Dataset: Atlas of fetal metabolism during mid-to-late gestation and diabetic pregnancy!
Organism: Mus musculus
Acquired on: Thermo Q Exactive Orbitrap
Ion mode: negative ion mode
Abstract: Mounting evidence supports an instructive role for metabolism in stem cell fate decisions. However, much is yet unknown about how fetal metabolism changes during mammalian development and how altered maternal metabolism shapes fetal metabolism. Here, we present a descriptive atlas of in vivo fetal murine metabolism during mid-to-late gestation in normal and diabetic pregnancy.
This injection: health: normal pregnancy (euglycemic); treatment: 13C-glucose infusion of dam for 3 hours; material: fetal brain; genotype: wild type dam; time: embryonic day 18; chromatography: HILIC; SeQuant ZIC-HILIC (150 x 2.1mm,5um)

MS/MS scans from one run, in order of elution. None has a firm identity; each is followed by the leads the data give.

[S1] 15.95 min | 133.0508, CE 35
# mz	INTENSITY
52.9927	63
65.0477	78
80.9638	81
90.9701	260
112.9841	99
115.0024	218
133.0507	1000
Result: The ion is C5H9O4-. A better scan would help confirm this.

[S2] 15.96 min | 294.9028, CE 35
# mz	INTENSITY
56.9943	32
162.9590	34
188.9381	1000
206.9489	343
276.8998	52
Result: Reads as inorganic or metal-containing ion. Confidence 0.80.

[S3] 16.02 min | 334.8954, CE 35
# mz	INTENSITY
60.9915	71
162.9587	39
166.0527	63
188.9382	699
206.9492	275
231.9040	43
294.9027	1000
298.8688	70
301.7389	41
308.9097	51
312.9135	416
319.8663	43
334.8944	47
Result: Reads as inorganic or metal-containing ion. Confidence 0.80.
